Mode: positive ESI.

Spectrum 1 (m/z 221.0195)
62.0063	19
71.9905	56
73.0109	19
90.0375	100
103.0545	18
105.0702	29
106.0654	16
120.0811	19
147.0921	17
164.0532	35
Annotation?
No confident match or formula. The spectrum may be mixed. Retention 4.0 min. CE 53.

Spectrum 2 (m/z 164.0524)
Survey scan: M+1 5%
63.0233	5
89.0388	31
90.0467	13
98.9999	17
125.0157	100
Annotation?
Ion formula C9H10NS+; adduct and structure open. May be an in-source fragment. Much of the strong signal is not assigned to this ion. Retention 4.0 min. CE 53.

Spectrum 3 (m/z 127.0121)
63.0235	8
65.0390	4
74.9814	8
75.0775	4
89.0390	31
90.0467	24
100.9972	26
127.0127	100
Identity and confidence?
Ion formula C7H6Cl+; adduct and structure open. What was isolated is the M+2 isotope of that ion. Retention 4.0 min. CE 53.

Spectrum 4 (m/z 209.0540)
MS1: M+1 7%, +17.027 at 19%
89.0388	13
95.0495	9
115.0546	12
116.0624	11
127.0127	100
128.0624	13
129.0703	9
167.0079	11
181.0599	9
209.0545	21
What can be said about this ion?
Ion formula probably C12H12ClO+. What was isolated is the M+2 isotope of that ion. Retention 4.0 min. CE 53.

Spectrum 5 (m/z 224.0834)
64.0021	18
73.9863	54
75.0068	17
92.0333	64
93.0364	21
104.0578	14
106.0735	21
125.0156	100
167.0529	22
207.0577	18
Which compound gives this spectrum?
Ion formula probably C12H15ClNO+. The spectrum may be mixed. Retention 4.0 min. CE 53.

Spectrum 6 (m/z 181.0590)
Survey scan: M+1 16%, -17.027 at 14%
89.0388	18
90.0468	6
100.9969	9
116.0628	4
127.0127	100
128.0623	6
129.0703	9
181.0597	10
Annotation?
Ion formula C11H12Cl+; adduct and structure open. What was isolated is the M+2 isotope of that ion. Retention 4.0 min. CE 53.

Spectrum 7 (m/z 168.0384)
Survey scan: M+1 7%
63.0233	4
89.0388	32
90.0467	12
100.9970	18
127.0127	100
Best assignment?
Ion formula C9H9ClN+; adduct and structure open. What was isolated is the M+2 isotope of that ion. Retention 4.0 min. CE 53.

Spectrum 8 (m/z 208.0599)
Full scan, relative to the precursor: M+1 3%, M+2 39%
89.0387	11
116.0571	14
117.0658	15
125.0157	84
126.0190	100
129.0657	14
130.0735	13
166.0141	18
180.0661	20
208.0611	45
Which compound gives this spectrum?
Ion formula C12H12ClO+; adduct and structure open. What was isolated is the M+1 isotope of that ion. Retention 4.1 min. CE 53.

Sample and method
Source: Rattus norvegicus
Acquired on: Thermo Q Exactive Orbitrap
Dose: 15 mg/kg/day
Treatment: fluoxetine
Material: serum
Time: 3 weeks treatment
Health: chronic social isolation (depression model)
Sample metadata: group: Chronic social isolation
Study: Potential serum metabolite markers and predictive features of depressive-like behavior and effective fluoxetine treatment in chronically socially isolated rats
